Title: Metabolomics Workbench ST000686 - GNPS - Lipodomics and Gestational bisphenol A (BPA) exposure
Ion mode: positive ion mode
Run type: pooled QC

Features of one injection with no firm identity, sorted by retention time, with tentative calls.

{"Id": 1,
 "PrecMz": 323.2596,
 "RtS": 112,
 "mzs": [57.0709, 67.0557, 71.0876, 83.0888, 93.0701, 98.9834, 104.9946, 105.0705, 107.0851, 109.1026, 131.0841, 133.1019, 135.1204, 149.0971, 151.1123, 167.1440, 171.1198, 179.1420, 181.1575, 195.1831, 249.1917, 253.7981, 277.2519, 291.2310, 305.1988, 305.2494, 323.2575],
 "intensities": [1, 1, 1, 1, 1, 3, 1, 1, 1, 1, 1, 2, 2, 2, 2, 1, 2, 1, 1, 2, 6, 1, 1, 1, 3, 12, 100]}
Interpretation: Best ion formula, uncertain: C20H35O3+.
Peaks: 323.2575 precursor | 305.2494 C20H33O2+ loss of H2O | 291.2310 C19H31O2+ loss of CH4O | 277.2519 C19H33O+ loss of CH2O2 | 181.1575 C12H21O+ | 179.1420 C12H19O+ | 167.1440 C11H19O+ | 151.1123 C10H15O+ | 149.0971 C10H13O+ | 133.1019 C10H13+ | 109.1026 C8H13+ | 107.0851 C8H11+ | 105.0705 C8H9+ | 93.0701 C7H9+ | 57.0709 C4H9+

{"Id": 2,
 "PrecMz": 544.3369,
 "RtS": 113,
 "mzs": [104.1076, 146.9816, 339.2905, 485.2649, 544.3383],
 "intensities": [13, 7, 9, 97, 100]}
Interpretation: A weak lead: LPC 18:1, C26H52NO7P, [M+Na]+. This ion alone may not settle the call.
Peaks: 544.3383 precursor | 485.2649 C23H43NaO7P+ loss of C3H9N | 339.2905 C21H39O3+ | 146.9816 C2H5NaO4P+ | 104.1076 C5H14NO+

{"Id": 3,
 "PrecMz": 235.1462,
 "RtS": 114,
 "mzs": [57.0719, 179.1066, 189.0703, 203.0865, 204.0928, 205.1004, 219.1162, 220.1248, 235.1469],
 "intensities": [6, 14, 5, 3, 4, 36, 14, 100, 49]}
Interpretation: Best ion formula, uncertain: C18H19+.
Peaks: 235.1469 precursor | 219.1162 C17H15+ loss of CH4 | 205.1004 C16H13+ loss of C2H6

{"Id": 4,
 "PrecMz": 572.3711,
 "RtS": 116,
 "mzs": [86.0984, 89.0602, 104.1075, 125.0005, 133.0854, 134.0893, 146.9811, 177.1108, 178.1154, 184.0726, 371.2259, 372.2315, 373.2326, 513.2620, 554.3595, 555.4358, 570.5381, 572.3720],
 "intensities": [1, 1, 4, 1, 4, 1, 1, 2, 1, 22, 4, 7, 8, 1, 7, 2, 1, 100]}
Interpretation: Likely formula C30H54NO7P ([M+H]+, ion C30H55NO7P+). Likely class: Glycerophospholipids.
Peaks: 572.3720 precursor | 554.3595 C30H53NO6P+ loss of H2O | 373.2326 C16H38O7P+ | 372.2315 C19H35NO4P+ | 184.0726 C5H15NO4P+ | 104.1075 C5H14NO+

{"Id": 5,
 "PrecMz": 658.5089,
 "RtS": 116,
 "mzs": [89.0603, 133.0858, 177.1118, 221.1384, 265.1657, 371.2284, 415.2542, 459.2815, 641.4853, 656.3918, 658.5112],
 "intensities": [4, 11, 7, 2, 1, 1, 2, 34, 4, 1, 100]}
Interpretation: Likely formula C33H68O11 ([M+NH4]+, ion C33H72NO11+).
Peaks: 658.5112 precursor | 641.4853 C33H69O11+ loss of NH3 | 459.2815 C20H43O11+ | 415.2542 C18H39O10+ | 265.1657 C12H25O6+ | 221.1384 C10H21O5+ | 177.1118 C8H17O4+ | 133.0858 C6H13O3+ | 89.0603 C4H9O2+
Ranked candidates for C33H68O11 [M+NH4]+: CCCCCCCCCCCC(C)OCCOCCOCCOCCOCCOCCOCCOCCOCCOCCO, p=0.28 | C13-Alcohol-10-ethoxylate, CCCCCCCCCCCCCOCCOCCOCCOCCOCCOCCOCCOCCOCCOCCO, p=0.10 | none of these, p=0.62

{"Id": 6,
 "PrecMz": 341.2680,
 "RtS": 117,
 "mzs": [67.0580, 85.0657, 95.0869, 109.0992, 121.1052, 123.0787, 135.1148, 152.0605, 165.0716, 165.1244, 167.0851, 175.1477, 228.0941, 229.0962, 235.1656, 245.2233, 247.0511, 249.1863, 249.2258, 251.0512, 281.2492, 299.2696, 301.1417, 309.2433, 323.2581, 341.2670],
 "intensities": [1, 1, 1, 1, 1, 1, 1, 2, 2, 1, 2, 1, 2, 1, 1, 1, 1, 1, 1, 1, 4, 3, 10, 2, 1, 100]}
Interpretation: Best ion formula, uncertain: C18H38NaO4+. This ion alone may not settle the call.

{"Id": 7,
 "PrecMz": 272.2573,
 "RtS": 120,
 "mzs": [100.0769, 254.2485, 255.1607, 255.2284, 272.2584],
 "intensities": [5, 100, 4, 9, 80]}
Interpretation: Best ion formula, uncertain: C16H34NO2+.
Peaks: 272.2584 precursor | 254.2485 C16H32NO+ loss of H2O | 100.0769 C5H10NO+

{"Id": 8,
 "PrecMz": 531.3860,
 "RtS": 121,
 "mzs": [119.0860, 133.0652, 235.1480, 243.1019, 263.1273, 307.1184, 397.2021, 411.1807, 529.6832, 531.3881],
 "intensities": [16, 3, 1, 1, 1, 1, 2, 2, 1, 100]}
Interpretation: Likely formula C27H56O8 ([M+Na]+, ion C27H56NaO8+). This ion alone may not settle the call.
Peaks: 531.3881 precursor | 133.0652 C9H9O+ | 119.0860 C9H11+

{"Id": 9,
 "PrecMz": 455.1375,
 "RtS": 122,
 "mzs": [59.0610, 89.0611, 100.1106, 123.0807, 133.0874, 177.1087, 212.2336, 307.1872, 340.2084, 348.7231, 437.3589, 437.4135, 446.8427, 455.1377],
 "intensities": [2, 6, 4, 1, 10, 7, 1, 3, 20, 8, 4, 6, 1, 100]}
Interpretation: Fragments with one fitting formula: 89.0611 C4H9O2+, 59.0610 C2H7N2+.

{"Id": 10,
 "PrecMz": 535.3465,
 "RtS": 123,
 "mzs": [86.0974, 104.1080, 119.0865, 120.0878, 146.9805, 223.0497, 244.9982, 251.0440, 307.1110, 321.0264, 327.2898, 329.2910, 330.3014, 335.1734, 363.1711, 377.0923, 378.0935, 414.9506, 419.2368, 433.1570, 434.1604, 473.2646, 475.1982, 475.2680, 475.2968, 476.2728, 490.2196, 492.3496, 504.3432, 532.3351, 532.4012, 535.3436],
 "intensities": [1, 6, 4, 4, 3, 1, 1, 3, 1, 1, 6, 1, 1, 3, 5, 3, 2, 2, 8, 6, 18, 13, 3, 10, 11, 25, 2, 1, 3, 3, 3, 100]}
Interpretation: Losses from the precursor: C3H9N to 476.2728. Fragments with one fitting formula: 119.0865 C9H11+, 104.1080 C5H14NO+.

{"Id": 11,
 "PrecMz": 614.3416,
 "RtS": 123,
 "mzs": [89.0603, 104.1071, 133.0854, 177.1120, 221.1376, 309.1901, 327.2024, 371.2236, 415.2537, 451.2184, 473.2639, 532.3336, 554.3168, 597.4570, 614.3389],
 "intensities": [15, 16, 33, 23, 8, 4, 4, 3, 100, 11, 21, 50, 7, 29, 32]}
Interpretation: Fragments with one fitting formula: 104.1071 C5H14NO+, 89.0603 C4H9O2+.

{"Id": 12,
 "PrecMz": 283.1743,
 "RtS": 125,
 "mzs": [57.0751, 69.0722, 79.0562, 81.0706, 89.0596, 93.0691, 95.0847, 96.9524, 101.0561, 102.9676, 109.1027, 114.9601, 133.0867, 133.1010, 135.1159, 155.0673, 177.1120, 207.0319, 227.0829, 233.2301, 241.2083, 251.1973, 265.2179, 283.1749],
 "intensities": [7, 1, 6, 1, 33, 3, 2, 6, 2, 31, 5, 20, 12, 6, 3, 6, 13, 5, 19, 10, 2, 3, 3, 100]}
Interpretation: Fragments with one fitting formula: 133.1010 C10H13+, 89.0596 C4H9O2+.

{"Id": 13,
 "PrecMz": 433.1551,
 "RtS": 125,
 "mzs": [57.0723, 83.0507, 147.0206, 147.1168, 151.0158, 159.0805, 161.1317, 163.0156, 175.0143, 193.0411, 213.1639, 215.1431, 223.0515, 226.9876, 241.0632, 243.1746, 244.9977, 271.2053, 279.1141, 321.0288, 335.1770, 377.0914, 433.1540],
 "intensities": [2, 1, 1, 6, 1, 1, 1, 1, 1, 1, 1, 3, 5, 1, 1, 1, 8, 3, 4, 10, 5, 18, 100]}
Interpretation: Losses from the precursor: C4H8 to 377.0914, H3PO4 to 335.1770. Fragments with one fitting formula: 147.1168 C11H15+.

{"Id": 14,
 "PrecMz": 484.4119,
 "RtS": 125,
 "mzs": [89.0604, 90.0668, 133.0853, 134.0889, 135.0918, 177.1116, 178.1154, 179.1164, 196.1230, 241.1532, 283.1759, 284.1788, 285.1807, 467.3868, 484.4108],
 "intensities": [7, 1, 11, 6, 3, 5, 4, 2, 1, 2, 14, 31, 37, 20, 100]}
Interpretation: Best ion formula, uncertain: C25H56NO7+. What was isolated is the M+2 isotope of that ion.

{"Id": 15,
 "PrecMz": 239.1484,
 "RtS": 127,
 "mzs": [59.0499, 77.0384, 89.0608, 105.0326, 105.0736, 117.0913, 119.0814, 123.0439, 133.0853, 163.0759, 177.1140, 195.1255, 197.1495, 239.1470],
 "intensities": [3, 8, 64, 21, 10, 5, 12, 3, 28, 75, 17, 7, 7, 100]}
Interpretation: Best ion formula, uncertain: C10H23O6+.
Peaks: 239.1470 precursor | 133.0853 C6H13O3+ | 117.0913 C6H13O2+ | 105.0326 C7H5O+ | 89.0608 C4H9O2+ | 77.0384 C6H5+

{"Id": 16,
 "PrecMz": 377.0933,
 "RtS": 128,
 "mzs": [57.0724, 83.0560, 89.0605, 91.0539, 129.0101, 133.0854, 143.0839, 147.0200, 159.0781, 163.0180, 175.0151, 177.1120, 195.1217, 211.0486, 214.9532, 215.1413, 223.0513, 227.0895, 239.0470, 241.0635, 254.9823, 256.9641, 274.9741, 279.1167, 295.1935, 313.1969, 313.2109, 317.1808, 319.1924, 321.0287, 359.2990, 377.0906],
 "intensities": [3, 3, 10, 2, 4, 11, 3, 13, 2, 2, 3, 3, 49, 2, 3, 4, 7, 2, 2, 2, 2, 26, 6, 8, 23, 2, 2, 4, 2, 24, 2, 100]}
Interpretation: Losses from the precursor: C4H8 to 321.0287, H3PO4 to 279.1167. Fragments with one fitting formula: 89.0605 C4H9O2+.
